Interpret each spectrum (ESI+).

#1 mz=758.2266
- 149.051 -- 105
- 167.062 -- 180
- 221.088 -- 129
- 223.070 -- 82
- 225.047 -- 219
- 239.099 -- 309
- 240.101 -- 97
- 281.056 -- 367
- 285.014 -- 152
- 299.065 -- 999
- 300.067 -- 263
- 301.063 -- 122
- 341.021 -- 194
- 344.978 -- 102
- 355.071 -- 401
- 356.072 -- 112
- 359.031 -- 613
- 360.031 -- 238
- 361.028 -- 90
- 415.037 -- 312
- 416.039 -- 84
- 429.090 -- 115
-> Reads as siloxane background ion. A better scan would help confirm this. Retention time: 11.9 min.

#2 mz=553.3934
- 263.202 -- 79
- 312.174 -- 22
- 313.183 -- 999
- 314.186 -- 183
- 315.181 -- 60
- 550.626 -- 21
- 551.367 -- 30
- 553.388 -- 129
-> C30H58NaO5S+; most likely C30H58O5S as [M+Na]+. No structure assigned. Retention time: 11.5 min.
Possible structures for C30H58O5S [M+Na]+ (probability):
- Didodecyl 3,3'-sulphinylbispropionate, CCCCCCCCCCCCOC(=O)CC[S+]([O-])CCC(=O)OCCCCCCCCCCCC (0.37)
- not listed (0.63)

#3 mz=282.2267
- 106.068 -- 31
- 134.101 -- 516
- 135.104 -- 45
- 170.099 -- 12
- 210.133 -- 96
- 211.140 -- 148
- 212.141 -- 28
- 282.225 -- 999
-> Best ion formula, uncertain: C17H32NS+. Retention time: 9.3 min.
Annotated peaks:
- 282.225 = C17H32NS+ precursor
- 210.133 = C12H20NS+ (loss of C5H12)
- 134.101 = C6H16NS+ (loss of C11H16)
- 106.068 = C4H12NS+ (loss of C13H20)

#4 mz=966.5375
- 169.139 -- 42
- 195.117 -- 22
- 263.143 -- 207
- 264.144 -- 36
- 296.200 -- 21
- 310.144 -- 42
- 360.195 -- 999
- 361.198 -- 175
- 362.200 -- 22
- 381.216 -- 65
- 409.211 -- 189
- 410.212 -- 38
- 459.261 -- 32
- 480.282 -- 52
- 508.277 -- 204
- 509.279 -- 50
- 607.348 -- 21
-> Best ion formula, uncertain: C48H72N9O12+. A better scan would help confirm this. Retention time: 4.1 min.

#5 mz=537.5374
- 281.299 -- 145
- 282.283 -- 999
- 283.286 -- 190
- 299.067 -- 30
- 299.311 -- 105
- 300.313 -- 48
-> Tentatively N-[2-(hexadecanoylamino)ethyl]hexadecanamide, CCCCCCCCCCCCCCCC(=O)NCCNC(=O)CCCCCCCCCCCCCCC or a related isomer (C34H68N2O2, [M+H]+). Class: Fatty Acyls. Retention time: 11.7 min.
Annotated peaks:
- 299.311 = C18H39N2O+
- 282.283 = C18H36NO+
- 281.299 = C18H37N2+
Possible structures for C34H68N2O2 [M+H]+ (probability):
- N-[2-(hexadecanoylamino)ethyl]hexadecanamide, CCCCCCCCCCCCCCCC(=O)NCCNC(=O)CCCCCCCCCCCCCCC (0.68)
- not listed (0.32)

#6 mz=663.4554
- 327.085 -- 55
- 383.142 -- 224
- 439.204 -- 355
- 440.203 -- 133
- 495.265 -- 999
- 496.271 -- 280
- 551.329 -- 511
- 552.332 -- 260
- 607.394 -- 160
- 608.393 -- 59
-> Likely Tris(2,4-di-tert-butylphenyl)phosphate, CC(C)(C)c1ccc(OP(=O)(Oc2ccc(C(C)(C)C)cc2C(C)(C)C)Oc2ccc(C(C)(C)C)cc2C(C)(C)C)c(C(C)(C)C)c1 (C42H63O4P, [M+H]+). Class: Organic phosphoric acids and derivatives. Retention time: 12.3 min.
Annotated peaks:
- 607.394 = C38H56O4P+ (loss of C4H8)
- 551.329 = C34H48O4P+ (loss of C8H16)
- 495.265 = C30H40O4P+ (loss of C12H24)
- 439.204 = C26H32O4P+
- 383.142 = C22H24O4P+
Possible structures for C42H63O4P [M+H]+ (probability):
- Tris(2,4-di-tert-butylphenyl)phosphate, CC(C)(C)c1ccc(OP(=O)(Oc2ccc(C(C)(C)C)cc2C(C)(C)C)Oc2ccc(C(C)(C)C)cc2C(C)(C)C)c(C(C)(C)C)c1 (0.84)
- not listed (0.16)

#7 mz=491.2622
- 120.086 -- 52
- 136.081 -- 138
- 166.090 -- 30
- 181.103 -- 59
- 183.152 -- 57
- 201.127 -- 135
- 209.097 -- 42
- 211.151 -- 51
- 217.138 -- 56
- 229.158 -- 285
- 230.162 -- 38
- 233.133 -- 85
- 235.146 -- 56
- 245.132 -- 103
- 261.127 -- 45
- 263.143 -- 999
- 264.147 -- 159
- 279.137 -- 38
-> Best ion formula, uncertain: C23H35N6O6+. This spectrum alone may not be enough to confirm it. Retention time: 2.8 min.
Annotated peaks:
- 235.146 = C13H19N2O2+
- 233.133 = C18H17+
- 209.097 = C15H13O+
- 183.152 = C10H19N2O+
- 181.103 = C14H13+

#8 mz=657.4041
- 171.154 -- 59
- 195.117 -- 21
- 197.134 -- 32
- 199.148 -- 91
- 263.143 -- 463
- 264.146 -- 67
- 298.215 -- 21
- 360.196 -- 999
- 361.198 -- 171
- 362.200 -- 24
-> [M+H]+ of C34H52N6O7; probably CC(C)C(N)C(=O)NC(C(=O)NC(C(=O)N1CCCC1C(=O)N1CCCC1C(=O)NC(Cc1ccccc1)C(=O)O)C(C)C)C(C)C or a near isomer. Class: Polypeptides. Retention time: 3.6 min.
Annotated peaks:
- 199.148 = C15H19+
Possible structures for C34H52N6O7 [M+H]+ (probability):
- CC(C)C(N)C(=O)NC(C(=O)NC(C(=O)N1CCCC1C(=O)N1CCCC1C(=O)NC(Cc1ccccc1)C(=O)O)C(C)C)C(C)C (0.72)
- not listed (0.28)

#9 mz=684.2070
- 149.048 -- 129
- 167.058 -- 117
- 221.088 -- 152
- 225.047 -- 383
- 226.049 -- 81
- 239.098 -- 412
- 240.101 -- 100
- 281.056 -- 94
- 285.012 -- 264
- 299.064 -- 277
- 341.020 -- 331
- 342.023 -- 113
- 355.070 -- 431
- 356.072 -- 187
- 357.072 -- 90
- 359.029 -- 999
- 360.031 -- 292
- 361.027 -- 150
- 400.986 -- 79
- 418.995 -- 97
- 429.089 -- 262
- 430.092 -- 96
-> Reads as siloxane background ion. Retention time: 12.6 min.

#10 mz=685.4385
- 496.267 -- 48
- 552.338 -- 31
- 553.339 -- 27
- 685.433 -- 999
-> Best ion formula, uncertain: C42H63NaO4P+. Class: Organic phosphoric acids and derivatives. Another ion of the same compound would help confirm this. Retention time: 12.3 min.
Annotated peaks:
- 685.433 = C42H63NaO4P+ precursor
- 553.339 = C32H51NaO4P+ (loss of C10H12)

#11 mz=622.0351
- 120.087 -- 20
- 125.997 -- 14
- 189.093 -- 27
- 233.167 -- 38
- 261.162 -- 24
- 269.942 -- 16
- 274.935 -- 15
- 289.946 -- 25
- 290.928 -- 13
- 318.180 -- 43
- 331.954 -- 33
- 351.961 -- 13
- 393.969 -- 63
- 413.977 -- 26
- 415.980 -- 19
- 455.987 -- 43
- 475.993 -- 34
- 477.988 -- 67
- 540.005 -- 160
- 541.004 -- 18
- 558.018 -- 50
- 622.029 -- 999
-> Reads as inorganic or metal-containing ion. A better scan would help confirm this. Retention time: 3.7 min.

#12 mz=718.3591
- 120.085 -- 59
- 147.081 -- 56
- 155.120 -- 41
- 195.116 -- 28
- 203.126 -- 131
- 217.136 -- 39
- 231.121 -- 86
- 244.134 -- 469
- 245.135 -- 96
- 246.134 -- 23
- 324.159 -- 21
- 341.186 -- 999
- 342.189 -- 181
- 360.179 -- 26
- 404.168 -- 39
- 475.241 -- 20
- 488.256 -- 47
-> Best ion formula, uncertain: C34H52N7O8S+. Retention time: 3.3 min.
Annotated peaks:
- 203.126 = C6H15N6O2+
- 155.120 = C8H15N2O+
- 147.081 = C10H11O+
- 120.085 = C5H14NS+

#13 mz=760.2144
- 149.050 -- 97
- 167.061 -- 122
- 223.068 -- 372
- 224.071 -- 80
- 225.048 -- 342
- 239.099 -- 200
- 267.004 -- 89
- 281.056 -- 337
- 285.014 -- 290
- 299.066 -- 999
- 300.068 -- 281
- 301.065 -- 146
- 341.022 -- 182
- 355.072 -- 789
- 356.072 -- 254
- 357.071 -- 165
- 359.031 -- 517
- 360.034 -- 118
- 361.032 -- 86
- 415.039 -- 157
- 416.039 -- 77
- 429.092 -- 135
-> Reads as siloxane background ion. A better scan would help confirm this. Retention time: 11.8 min.

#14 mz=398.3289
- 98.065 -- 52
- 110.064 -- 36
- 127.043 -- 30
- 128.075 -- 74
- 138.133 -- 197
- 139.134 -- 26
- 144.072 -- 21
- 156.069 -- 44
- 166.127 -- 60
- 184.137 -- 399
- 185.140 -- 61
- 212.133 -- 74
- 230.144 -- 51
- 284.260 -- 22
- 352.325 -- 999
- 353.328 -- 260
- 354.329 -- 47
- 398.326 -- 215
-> Best ion formula, uncertain: C23H44NO4+. Retention time: 7.2 min.
Annotated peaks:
- 398.326 = C23H44NO4+ precursor
- 352.325 = C22H42NO2+ (loss of CH2O2)

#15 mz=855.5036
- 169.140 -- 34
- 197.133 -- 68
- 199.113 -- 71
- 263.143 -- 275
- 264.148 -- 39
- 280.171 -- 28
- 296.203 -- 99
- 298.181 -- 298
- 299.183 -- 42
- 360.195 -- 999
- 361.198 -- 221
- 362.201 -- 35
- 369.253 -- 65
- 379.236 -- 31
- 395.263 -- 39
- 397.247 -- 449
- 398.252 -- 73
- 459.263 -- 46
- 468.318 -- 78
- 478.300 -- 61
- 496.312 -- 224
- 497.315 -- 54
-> Best ion formula, uncertain: C43H67N8O10+. A better scan would help confirm this. Retention time: 3.8 min.
Annotated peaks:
- 199.113 = C14H15O+
- 197.133 = C15H17+
Possible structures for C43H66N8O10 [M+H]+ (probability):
- CC(C)C(NC(=O)C(NC(=O)C1CCCN1C(=O)C(N)C(C)O)C(C)C)C(=O)NC(C(=O)N1CCCC1C(=O)N1CCCC1C(=O)NC(Cc1ccccc1)C(=O)O)C(C)C (0.10)
- not listed (0.90)

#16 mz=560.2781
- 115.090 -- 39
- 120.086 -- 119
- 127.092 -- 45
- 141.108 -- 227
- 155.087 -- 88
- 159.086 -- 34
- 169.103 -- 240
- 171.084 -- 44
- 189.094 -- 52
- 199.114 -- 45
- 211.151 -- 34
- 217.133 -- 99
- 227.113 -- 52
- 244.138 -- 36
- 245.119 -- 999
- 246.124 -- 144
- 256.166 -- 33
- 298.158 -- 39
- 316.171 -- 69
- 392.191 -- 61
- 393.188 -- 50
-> [M+H]+ of C27H37N5O8; probably CC(N)C(=O)N1CCCC1C(=O)NC(Cc1ccccc1)C(=O)N1CCCC1C(=O)NC(CCC(=O)O)C(=O)O or a near isomer. Retention time: 2.6 min.
Annotated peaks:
- 245.119 = C15H17O3+
- 199.114 = C14H15O+
- 189.094 = C12H13O2+
- 169.103 = C13H13+
- 155.087 = C12H11+
Possible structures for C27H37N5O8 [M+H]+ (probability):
- CC(N)C(=O)N1CCCC1C(=O)NC(Cc1ccccc1)C(=O)N1CCCC1C(=O)NC(CCC(=O)O)C(=O)O (0.74)
- not listed (0.26)

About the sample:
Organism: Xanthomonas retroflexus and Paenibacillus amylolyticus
Mass spectrometer: microTOF LC
Preparation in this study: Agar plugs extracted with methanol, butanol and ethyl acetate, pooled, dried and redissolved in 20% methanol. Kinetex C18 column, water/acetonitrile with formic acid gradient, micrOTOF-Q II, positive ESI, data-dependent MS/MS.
Time: 48 h
Medium: 50% tryptic soy agar
Extract: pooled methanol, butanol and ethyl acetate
Treatment: co-culture interaction zone
Project: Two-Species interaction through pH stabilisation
